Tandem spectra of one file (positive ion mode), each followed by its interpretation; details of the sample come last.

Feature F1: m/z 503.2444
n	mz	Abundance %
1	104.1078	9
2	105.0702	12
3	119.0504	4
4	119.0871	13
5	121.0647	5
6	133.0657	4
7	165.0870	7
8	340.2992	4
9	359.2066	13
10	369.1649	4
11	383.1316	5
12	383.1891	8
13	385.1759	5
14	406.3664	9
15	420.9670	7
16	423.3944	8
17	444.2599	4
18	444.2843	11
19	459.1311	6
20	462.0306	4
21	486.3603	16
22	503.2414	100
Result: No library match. No confident formula. Low-mass fragments fit 105.0702 C8H9+, 104.1078 C5H14NO+. Often a marker: 104.1078 (choline); isomers are possible. It comes off at 1.6 min.

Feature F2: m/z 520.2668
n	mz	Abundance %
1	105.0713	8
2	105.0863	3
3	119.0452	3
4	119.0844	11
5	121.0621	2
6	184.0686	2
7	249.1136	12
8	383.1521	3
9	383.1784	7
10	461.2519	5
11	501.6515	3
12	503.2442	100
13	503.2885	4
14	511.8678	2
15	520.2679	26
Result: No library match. No confident formula. It comes off at 1.6 min.

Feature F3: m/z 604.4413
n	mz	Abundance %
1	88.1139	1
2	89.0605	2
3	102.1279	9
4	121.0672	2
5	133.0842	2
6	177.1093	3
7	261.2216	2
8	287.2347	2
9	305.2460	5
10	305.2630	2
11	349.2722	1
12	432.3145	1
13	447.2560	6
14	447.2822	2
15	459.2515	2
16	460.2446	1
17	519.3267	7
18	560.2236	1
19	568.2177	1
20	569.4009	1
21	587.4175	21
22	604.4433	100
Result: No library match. No confident formula. Neutral losses: NH3 to 587.4175. Low-mass fragments fit 102.1279 C6H16N+, 89.0605 C4H9O2+. It comes off at 1.7 min.

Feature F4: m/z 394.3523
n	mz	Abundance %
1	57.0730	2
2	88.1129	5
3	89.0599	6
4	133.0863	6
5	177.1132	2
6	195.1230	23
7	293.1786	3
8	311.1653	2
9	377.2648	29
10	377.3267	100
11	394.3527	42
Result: Likely formula C21H44O5 ([M+NH4]+, ion C21H48NO5+). Class: Organooxygen compounds. (p = 0.90). It comes off at 1.7 min.
Possible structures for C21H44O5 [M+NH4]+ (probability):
2-[2-[2-(2-tridecoxyethoxy)ethoxy]ethoxy]ethanol, CCCCCCCCCCCCCOCCOCCOCCOCCO 0.25
2-[2-[2-[2-(11-methyldodecoxy)ethoxy]ethoxy]ethoxy]ethanol, CC(C)CCCCCCCCCCOCCOCCOCCOCCO 0.03
something else 0.72
Assigned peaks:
195.1230 = C8H19O5+
377.3267 = C21H45O5+
394.3527 = C21H48NO5+ precursor

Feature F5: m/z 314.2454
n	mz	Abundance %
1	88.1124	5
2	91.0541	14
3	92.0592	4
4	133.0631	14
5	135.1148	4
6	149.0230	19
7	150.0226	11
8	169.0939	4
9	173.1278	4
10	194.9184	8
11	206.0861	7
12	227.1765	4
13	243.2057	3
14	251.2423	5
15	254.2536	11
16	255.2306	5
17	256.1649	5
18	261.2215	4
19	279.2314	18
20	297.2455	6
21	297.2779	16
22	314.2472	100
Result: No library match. No confident formula. Low-mass fragments fit 91.0541 C7H7+, 88.1124 C5H14N+. Often a marker: 91.0541 (benzyl or tropylium); isomers are possible. It comes off at 1.8 min.

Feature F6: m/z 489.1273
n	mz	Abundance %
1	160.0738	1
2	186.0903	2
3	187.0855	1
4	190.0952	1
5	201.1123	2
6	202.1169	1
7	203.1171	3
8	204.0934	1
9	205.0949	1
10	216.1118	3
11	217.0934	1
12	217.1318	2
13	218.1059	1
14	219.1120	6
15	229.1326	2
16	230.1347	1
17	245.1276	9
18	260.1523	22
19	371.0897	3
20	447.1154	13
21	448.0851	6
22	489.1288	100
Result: [M+H]+ of C21H21ClN6O6, probably C=CCN(CC=C)c1cc(NC(C)=O)c(N=Nc2c(Cl)cc([N+](=O)[O-])cc2[N+](=O)[O-])cc1OC. (p = 0.73). It comes off at 1.8 min.
Possible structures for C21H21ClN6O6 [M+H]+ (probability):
C=CCN(CC=C)c1cc(NC(C)=O)c(N=Nc2c(Cl)cc([N+](=O)[O-])cc2[N+](=O)[O-])cc1OC 0.73
something else 0.27
Assigned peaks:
203.1171 = C12H15N2O+
216.1118 = C10H12N6+•
217.0934 = C7H13N4O4+
229.1326 = C14H17N2O+
447.1154 = C19H20ClN6O5+
489.1288 = C21H22ClN6O6+ precursor

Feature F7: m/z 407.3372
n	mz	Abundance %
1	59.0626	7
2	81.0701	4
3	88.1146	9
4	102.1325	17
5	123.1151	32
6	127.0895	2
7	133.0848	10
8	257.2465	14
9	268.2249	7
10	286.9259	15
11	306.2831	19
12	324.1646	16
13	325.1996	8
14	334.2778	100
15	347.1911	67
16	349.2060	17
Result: Best ion formula, uncertain: C22H47O6+. This ion alone may not settle the call. It comes off at 1.8 min.

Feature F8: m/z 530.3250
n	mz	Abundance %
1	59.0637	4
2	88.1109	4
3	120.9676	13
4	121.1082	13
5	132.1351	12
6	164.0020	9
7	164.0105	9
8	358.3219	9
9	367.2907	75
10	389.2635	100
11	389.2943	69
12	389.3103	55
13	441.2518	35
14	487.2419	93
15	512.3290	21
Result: Best ion formula, uncertain: C27H49NO7P+. This scan alone may not settle the call. It comes off at 1.8 min.

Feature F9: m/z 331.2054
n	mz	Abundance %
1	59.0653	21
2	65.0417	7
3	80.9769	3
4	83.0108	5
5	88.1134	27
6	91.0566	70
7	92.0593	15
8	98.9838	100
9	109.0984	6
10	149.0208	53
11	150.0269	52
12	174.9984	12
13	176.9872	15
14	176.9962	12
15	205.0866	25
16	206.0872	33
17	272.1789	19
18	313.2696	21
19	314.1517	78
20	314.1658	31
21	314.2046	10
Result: Best ion formula, uncertain: C24H27O+. This ion alone may not settle the call. Much of the strong signal is not assigned to this ion. It comes off at 1.9 min.

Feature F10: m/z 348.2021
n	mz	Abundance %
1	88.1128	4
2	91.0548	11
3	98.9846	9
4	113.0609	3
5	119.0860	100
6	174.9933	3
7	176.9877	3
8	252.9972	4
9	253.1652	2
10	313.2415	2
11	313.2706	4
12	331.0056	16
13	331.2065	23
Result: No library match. Ranked ion formulas (unconfirmed): C16H30NO7+ 0.19. Low-mass fragments fit 119.0860 C9H11+, 91.0548 C7H7+. It comes off at 1.9 min.

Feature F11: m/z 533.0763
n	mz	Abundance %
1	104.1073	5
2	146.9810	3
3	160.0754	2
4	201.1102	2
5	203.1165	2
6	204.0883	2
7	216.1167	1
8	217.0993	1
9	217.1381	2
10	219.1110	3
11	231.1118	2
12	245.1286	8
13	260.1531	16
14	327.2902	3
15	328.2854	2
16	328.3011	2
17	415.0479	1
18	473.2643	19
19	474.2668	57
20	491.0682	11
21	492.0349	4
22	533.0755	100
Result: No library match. No confident formula. Neutral losses: C2H2O to 491.0682. Low-mass fragments fit 104.1073 C5H14NO+. It comes off at 1.9 min.

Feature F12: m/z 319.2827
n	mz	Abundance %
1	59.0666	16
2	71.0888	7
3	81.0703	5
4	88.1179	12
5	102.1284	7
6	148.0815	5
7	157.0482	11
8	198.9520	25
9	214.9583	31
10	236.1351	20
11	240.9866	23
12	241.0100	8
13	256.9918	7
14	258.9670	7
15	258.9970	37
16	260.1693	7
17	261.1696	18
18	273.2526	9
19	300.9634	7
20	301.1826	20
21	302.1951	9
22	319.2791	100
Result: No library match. No confident formula. Low-mass fragments fit 102.1284 C6H16N+, 81.0703 C6H9+. It comes off at 1.9 min.

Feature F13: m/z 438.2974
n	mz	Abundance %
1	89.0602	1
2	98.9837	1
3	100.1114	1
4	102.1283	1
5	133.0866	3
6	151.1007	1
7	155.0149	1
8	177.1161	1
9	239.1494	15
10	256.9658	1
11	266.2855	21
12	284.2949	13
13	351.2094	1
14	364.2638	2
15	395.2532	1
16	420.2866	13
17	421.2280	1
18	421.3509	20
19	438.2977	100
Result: Best ion formula, uncertain: C21H45NO6P+. (p = 0.53). It comes off at 1.9 min.
Assigned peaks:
100.1114 = C6H14N+
266.2855 = C18H36N+
284.2949 = C18H38NO+
420.2866 = C21H43NO5P+
438.2977 = C21H45NO6P+ precursor

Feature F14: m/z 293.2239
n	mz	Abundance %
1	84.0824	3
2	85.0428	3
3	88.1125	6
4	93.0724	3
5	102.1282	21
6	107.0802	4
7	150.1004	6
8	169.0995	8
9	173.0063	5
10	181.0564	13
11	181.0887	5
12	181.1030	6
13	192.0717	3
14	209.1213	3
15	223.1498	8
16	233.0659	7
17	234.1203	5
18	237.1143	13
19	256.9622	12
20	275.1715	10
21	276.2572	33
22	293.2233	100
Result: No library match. No confident formula. Low-mass fragments fit 102.1282 C6H16N+, 88.1125 C5H14N+. It comes off at 2.0 min.

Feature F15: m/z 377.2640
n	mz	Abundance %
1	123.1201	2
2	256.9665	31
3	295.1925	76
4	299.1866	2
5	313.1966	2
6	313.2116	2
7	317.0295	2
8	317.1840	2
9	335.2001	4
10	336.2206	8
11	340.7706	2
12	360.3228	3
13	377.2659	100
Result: Best ion formula, uncertain: C21H38NaO4+. This ion alone may not settle the call. It comes off at 2.2 min.

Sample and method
Organism: Mus musculus
Material: retina
Enos background: +/+
Genotype: db/db
Health: diabetic
Data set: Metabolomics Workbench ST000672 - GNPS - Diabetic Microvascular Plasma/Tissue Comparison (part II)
